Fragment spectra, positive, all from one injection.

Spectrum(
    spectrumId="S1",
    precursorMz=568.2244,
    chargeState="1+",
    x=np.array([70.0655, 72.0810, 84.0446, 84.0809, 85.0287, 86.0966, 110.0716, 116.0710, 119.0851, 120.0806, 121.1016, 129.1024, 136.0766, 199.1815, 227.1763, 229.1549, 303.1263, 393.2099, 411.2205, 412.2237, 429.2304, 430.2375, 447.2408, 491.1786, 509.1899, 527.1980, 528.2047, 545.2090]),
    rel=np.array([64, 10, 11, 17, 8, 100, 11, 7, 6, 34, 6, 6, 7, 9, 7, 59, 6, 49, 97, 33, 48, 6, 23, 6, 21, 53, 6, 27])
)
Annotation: By mass alone: 136.0766 C8H10NO+, 121.1016 C9H13+, 119.0851 C9H11+, 116.0710 C5H10NO2+, 86.0966 C5H12N+, 85.0287 C4H5O2+, 84.0809 C5H10N+, 84.0446 C4H6NO+, 72.0810 C4H10N+, 70.0655 C4H8N+. Possible markers: 86.0966 (leucine or isoleucine immonium), 84.0809 (lysine or pipecolate immonium), 70.0655 (proline immonium). Observed at 3.4 min.

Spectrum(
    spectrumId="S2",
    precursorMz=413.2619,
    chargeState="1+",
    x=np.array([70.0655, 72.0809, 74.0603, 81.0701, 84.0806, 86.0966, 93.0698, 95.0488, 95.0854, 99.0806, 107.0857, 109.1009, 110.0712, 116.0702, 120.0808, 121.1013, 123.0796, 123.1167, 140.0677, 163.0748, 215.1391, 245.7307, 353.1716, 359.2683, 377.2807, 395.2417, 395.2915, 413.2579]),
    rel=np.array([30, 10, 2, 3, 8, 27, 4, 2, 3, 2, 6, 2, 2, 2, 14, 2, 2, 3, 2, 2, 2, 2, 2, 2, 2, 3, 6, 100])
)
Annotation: By mass alone: 123.1167 C9H15+, 121.1013 C9H13+, 116.0702 C5H10NO2+, 109.1009 C8H13+, 107.0857 C8H11+, 95.0854 C7H11+, 93.0698 C7H9+, 86.0966 C5H12N+, 84.0806 C5H10N+, 81.0701 C6H9+, 74.0603 C3H8NO+, 72.0809 C4H10N+, 70.0655 C4H8N+. Possible markers: 86.0966 (leucine or isoleucine immonium), 84.0806 (lysine or pipecolate immonium), 70.0655 (proline immonium). Observed at 3.4 min.

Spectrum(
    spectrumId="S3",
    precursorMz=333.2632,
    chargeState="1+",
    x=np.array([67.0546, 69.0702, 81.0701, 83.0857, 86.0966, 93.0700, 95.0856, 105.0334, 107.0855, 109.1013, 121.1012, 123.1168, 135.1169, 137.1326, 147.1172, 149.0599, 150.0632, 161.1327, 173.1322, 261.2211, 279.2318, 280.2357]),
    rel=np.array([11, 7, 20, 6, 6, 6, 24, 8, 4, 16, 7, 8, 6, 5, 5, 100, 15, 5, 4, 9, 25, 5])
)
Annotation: Ion C18H37O5+, likely [M+H]+ of C18H36O5; structure open. Observed at 3.4 min.

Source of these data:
Organism or sample type: Mus musculus
Instrument: Q Exactive
Preparation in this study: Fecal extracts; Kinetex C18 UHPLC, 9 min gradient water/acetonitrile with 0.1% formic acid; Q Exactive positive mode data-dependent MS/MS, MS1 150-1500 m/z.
Method: C18 UHPLC, Q Exactive, positive mode
Strain: C57BL/6N
Material: feces
Study: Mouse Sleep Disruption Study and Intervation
Tags: Sleep Disruption
Repository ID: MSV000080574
